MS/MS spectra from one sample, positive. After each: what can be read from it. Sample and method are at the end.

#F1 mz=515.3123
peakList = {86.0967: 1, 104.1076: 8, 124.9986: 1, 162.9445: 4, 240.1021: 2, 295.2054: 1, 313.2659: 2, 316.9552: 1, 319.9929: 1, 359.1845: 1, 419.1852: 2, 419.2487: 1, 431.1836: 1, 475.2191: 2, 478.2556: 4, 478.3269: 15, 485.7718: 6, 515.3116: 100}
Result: Low-mass fragments fit 104.1076 C5H14NO+, 86.0967 C5H12N+. Commonly read as 104.1076 (choline), though other structures fit. No formula scored well. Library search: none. It comes off at 96 s.

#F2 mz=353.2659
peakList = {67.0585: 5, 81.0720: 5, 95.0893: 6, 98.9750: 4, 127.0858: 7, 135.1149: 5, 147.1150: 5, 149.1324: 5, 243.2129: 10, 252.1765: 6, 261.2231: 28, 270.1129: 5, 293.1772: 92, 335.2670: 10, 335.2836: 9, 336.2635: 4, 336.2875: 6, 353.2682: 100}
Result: Ion formula probably C21H37O4+. This spectrum alone may not be enough to confirm it. It comes off at 102 s.

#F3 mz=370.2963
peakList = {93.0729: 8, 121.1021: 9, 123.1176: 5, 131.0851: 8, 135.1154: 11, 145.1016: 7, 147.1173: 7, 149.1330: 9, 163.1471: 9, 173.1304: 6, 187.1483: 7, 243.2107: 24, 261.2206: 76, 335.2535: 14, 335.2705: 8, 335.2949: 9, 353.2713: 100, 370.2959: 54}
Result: Likely formula C21H36O4 ([M+NH4]+, ion C21H40NO4+). It comes off at 106 s.
Peak formulas, by exact mass: m/z 121.1021 C9H13+; m/z 123.1176 C9H15+; m/z 131.0851 C10H11+; m/z 145.1016 C11H13+; m/z 147.1173 C11H15+; m/z 149.1330 C11H17+; m/z 163.1471 C12H19+; m/z 187.1483 C14H19+ loss of C7H21NO4; m/z 243.2107 C18H27+ loss of C3H13NO4; m/z 261.2206 C18H29O+ loss of C3H11NO3; m/z 353.2713 C21H37O4+ loss of NH3; m/z 370.2959 C21H40NO4+ precursor

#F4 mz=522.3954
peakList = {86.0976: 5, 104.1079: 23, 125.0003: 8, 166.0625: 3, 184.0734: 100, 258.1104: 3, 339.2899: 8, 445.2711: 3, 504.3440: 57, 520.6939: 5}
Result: A weak lead: LPC O-19:1, C27H56NO6P, [M+H]+. It comes off at 107 s.
Peak formulas, by exact mass: m/z 86.0976 C5H12N+; m/z 104.1079 C5H14NO+; m/z 125.0003 C2H6O4P+; m/z 184.0734 C5H15NO4P+; m/z 339.2899 C21H39O3+ loss of C6H18NO3P

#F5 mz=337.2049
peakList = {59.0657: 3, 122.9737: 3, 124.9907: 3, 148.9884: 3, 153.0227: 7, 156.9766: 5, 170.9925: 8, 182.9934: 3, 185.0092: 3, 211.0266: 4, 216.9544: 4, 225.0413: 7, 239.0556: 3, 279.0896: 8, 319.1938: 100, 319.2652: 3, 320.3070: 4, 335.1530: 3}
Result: Neutral losses: H2O to 319.1938. Ranked ion formulas (unconfirmed): C16H33O5S+, score 0.09. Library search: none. It comes off at 109 s.

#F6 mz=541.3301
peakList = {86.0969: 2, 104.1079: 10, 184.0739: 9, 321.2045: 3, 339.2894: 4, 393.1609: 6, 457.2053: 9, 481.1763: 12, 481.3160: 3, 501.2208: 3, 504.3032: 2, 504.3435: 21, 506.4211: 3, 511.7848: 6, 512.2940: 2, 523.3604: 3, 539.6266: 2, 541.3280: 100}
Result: Low-mass fragments fit 104.1079 C5H14NO+, 86.0969 C5H12N+. Commonly read as 104.1079 (choline), though other structures fit. No formula scored well. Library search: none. It comes off at 110 s.

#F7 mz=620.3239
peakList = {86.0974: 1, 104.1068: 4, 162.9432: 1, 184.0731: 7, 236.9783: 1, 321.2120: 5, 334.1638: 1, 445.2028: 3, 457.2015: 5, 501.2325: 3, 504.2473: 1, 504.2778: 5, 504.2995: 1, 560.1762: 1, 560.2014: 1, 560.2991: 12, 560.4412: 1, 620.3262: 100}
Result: Low-mass fragments fit 104.1068 C5H14NO+, 86.0974 C5H12N+. Commonly read as 104.1068 (choline), though other structures fit. No formula scored well. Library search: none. It comes off at 111 s.

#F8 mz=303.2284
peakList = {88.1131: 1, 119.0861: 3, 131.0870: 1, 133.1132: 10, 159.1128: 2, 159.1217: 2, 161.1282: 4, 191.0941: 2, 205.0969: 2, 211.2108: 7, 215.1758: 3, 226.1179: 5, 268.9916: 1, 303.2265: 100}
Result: Low-mass fragments fit 88.1131 C5H14N+. No formula scored well. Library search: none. It comes off at 114 s.

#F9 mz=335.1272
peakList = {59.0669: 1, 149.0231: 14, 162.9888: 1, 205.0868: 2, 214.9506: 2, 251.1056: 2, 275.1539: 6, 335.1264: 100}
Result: Ion formula probably C21H19O4+. It comes off at 114 s.
Peak formulas, by exact mass: m/z 149.0231 C8H5O3+ loss of C13H14O; m/z 205.0868 C12H13O3+ loss of C9H6O; m/z 251.1056 C17H15O2+ loss of C4H4O2; m/z 335.1264 C21H19O4+ precursor

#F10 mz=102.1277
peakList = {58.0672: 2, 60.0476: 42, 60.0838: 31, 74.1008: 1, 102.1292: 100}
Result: Ion formula probably C6H16N+. It comes off at 116 s.

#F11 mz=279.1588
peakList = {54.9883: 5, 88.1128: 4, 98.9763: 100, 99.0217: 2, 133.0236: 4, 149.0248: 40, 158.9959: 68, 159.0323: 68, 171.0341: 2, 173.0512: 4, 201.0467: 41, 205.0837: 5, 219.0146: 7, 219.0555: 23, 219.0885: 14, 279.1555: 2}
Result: Reads as calcium adduct ion (CaC10H27N2O4+). It comes off at 116 s.

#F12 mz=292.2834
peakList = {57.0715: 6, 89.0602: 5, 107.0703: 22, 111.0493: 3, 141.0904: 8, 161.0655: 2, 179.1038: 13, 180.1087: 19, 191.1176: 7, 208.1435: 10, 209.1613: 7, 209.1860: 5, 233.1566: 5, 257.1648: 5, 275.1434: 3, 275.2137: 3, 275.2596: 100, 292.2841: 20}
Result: Neutral losses: NH3 to 275.2596. Low-mass fragments fit 107.0703 C4H11O3+. No formula scored well. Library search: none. It comes off at 117 s.

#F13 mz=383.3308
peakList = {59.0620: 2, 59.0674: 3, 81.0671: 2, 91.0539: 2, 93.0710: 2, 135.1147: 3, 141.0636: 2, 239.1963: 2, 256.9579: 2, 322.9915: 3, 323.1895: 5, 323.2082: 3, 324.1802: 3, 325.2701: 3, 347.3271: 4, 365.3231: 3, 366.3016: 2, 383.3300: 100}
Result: Neutral losses: H2O to 365.3231. Low-mass fragments fit 93.0710 C7H9+. No formula scored well. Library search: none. It comes off at 117 s.

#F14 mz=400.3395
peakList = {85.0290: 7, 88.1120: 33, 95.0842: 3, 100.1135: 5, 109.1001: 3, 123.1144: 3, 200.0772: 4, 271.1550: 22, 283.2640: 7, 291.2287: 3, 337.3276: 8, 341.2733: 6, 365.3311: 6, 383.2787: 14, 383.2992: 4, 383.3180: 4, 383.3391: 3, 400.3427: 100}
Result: Low-mass fragments fit 100.1135 C6H14N+, 88.1120 C5H14N+, 85.0290 C4H5O2+. No formula scored well. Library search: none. It comes off at 117 s.

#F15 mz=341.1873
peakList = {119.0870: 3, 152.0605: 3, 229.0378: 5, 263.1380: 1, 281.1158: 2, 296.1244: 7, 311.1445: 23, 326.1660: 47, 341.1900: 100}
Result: Ion formula probably C20H30KO2+. Another ion of the same compound would help confirm this. It comes off at 119 s.
Peak formulas, by exact mass: m/z 119.0870 C9H11+; m/z 341.1900 C20H30KO2+ precursor

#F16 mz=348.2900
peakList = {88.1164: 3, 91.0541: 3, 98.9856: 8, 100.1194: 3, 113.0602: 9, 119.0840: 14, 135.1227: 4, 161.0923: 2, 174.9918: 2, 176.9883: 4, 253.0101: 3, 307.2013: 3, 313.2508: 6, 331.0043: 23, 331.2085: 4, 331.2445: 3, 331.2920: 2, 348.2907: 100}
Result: Ion formula probably C22H38NO2+. A better scan would help confirm this. It comes off at 119 s.

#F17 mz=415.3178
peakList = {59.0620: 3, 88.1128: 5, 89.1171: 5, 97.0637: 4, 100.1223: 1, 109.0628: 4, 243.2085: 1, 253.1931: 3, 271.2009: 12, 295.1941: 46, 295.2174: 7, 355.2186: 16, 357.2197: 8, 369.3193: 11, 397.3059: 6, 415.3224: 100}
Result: Ion formula probably C27H43O3+. This spectrum alone may not be enough to confirm it. It comes off at 119 s.

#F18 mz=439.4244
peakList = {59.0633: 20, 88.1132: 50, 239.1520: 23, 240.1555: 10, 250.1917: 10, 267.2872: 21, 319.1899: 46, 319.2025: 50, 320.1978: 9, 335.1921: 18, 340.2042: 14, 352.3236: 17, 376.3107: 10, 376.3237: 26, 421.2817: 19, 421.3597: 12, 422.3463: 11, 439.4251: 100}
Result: Low-mass fragments fit 88.1132 C5H14N+. No formula scored well. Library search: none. It comes off at 122 s.

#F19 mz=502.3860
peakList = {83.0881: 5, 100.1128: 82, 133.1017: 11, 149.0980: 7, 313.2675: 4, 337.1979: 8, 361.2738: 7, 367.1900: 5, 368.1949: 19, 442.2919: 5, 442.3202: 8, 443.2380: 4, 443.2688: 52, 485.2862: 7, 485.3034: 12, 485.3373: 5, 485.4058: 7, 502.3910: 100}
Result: Low-mass fragments fit 133.1017 C10H13+, 100.1128 C6H14N+. No formula scored well. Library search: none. It comes off at 122 s.

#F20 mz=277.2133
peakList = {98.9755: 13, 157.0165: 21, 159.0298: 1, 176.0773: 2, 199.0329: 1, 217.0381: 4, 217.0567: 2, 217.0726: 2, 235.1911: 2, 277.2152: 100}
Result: Composition C16H30NaO2+; not identified further. Another ion of the same compound would help confirm this. It comes off at 126 s.

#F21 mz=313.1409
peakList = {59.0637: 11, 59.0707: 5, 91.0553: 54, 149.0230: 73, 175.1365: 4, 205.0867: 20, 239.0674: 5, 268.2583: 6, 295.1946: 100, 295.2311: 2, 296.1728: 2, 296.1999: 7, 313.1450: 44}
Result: Ion formula probably C19H21O4+. A better scan would help confirm this. It comes off at 127 s.
Peak formulas, by exact mass: m/z 91.0553 C7H7+; m/z 149.0230 C8H5O3+ loss of C11H16O; m/z 205.0867 C12H13O3+ loss of C7H8O; m/z 313.1450 C19H21O4+ precursor

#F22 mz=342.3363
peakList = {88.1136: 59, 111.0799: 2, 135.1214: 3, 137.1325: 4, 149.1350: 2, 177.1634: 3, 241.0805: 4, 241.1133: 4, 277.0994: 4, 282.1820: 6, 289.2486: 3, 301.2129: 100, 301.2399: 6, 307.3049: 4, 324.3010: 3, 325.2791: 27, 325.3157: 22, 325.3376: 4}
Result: Ion formula probably C21H44NO2+. It comes off at 127 s.

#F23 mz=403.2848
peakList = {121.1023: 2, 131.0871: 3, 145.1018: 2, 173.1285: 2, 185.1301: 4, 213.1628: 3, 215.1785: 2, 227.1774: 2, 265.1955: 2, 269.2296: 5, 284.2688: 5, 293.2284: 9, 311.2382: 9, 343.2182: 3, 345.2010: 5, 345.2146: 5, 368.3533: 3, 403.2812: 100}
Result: Ion formula probably C25H39O4+. It comes off at 128 s.

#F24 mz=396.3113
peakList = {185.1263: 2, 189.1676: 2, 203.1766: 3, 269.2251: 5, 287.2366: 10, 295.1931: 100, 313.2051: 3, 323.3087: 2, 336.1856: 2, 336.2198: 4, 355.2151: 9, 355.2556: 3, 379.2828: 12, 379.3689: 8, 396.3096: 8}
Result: A weak lead: MG 20:4, C23H38O4, [M+NH4]+. It comes off at 135 s.
Peak formulas, by exact mass: m/z 269.2251 C20H29+ loss of C3H13NO4; m/z 287.2366 C20H31O+ loss of C3H11NO3; m/z 295.1931 C17H27O4+ loss of C6H15N; m/z 379.2828 C23H39O4+ loss of NH3; m/z 396.3096 C23H42NO4+ precursor

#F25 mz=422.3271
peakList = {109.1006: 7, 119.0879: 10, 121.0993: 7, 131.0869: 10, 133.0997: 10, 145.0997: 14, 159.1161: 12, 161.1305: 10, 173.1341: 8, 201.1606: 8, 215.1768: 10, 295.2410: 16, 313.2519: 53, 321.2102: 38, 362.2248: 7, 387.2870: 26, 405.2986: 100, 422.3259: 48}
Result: Likely formula C25H40O4 ([M+NH4]+, ion C25H44NO4+). Class: Glycerolipids. It comes off at 135 s.
Peak formulas, by exact mass: m/z 109.1006 C8H13+; m/z 131.0869 C10H11+; m/z 159.1161 C12H15+; m/z 173.1341 C13H17+; m/z 295.2410 C22H31+ loss of C3H13NO4; m/z 313.2519 C22H33O+ loss of C3H11NO3; m/z 387.2870 C25H39O3+ loss of H2O + NH3; m/z 405.2986 C25H41O4+ loss of NH3; m/z 422.3259 C25H44NO4+ precursor

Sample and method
Source: Mus musculus
Study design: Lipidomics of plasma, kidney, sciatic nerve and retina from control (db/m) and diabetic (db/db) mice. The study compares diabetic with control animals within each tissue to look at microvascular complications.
Run details: material: plasma; genotype: db/db; health: diabetic; enos background: +/+
Project: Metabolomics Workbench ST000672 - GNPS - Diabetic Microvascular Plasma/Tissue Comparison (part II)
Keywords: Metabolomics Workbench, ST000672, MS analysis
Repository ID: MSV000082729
